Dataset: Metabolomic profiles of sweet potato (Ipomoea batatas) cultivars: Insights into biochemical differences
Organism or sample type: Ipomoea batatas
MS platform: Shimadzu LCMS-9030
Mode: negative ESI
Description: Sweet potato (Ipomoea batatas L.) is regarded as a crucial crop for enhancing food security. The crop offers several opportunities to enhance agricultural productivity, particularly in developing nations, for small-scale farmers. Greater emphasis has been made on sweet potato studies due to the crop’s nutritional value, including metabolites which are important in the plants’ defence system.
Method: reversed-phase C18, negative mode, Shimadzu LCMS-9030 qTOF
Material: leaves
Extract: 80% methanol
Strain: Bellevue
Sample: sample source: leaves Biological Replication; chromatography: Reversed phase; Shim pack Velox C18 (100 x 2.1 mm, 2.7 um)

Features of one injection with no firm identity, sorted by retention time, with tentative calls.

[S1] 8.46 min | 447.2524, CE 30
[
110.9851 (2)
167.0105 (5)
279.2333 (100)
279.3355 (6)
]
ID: [M-H]- of C22H41O7P; a weak lead is CCCCCC=CCC=CCCCCCCCC(=O)OCC(O)COP(=O)(O)OC or something close to it. Confidence 0.56.
Candidates for C22H41O7P [M-H]-, with the chance of each: CCCCCC=CCC=CCCCCCCCC(=O)OCC(O)COP(=O)(O)OC: 0.56; CCCCCC=CCC=CCCCCCCCC(=O)OC(CO)COP(=O)(O)OC (in silico): 0.06; something else: 0.38
Fragment ions: 167.0105 C4H8O5P-; 279.2333 C18H31O2-

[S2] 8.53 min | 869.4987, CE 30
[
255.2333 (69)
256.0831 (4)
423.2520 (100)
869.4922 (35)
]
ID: A weak lead: PI 34:2, C43H79O13P, [M+Cl]-. This ion alone may not settle the call. Confidence 0.53.
Fragment ions: 255.2333 C16H31O2-; 869.4922 C43H79ClO13P- precursor

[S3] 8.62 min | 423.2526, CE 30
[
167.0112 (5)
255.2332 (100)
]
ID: [M-H]- of C20H41O7P; a weak lead is CCCCCCCCCCCCCCCC(=O)OCC(O)COP(=O)(O)OC or something close to it. Confidence 0.55.
Candidates for C20H41O7P [M-H]-, with the chance of each: CCCCCCCCCCCCCCCC(=O)OCC(O)COP(=O)(O)OC: 0.55; CCCCCCCCCCCCCCCC(=O)OC(CO)COP(=O)(O)OC (in silico): 0.04; (2-methoxy-3-phosphonooxypropyl) hexadecanoate, CCCCCCCCCCCCCCCC(=O)OCC(COP(=O)(O)O)OC: 0.04; something else: 0.37
Fragment ions: 167.0112 C4H8O5P-; 255.2332 C16H31O2-

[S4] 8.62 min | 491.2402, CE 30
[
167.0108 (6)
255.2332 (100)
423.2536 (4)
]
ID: Likely formula C20H41O7P ([M-H+HCOONa]-, ion C21H41NaO9P-). This ion alone may not settle the call. Confidence 0.90.
Fragment ions: 255.2332 C16H31O2-

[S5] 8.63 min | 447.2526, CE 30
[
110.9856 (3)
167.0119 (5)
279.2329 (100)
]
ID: [M-H]- of C22H41O7P; a weak lead is CCCCCC=CCC=CCCCCCCCC(=O)OCC(O)COP(=O)(O)OC or something close to it. Likely class: Glycerophospholipids. Confidence 0.56.
Candidates for C22H41O7P [M-H]-, with the chance of each: CCCCCC=CCC=CCCCCCCCC(=O)OCC(O)COP(=O)(O)OC: 0.56; CCCCCC=CCC=CCCCCCCCC(=O)OC(CO)COP(=O)(O)OC (in silico): 0.06; something else: 0.38
Fragment ions: 167.0119 C4H8O5P-; 279.2329 C18H31O2-

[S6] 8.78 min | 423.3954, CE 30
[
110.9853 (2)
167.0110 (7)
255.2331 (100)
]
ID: Ranked ion formulas (unconfirmed): C26H51N2O2- (score 0.20, explains 61%). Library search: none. The spectrum may be mixed.

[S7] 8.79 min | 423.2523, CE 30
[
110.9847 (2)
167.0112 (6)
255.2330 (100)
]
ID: [M-H]- of C20H41O7P; a weak lead is CCCCCCCCCCCCCCCC(=O)OCC(O)COP(=O)(O)OC or something close to it. Confidence 0.55.
Candidates for C20H41O7P [M-H]-, with the chance of each: CCCCCCCCCCCCCCCC(=O)OCC(O)COP(=O)(O)OC: 0.55; CCCCCCCCCCCCCCCC(=O)OC(CO)COP(=O)(O)OC (in silico): 0.04; (2-methoxy-3-phosphonooxypropyl) hexadecanoate, CCCCCCCCCCCCCCCC(=O)OCC(COP(=O)(O)O)OC: 0.04; something else: 0.37
Fragment ions: 167.0112 C4H8O5P-; 255.2330 C16H31O2-

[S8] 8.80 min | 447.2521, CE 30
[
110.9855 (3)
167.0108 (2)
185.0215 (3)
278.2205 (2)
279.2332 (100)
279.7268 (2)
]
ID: [M-H]- of C22H41O7P; a weak lead is CCCCCC=CCC=CCCCCCCCC(=O)OCC(O)COP(=O)(O)OC or something close to it. Likely class: Glycerophospholipids. Confidence 0.56.
Candidates for C22H41O7P [M-H]-, with the chance of each: CCCCCC=CCC=CCCCCCCCC(=O)OCC(O)COP(=O)(O)OC: 0.56; CCCCCC=CCC=CCCCCCCCC(=O)OC(CO)COP(=O)(O)OC (in silico): 0.06; something else: 0.38
Fragment ions: 279.2332 C18H31O2-
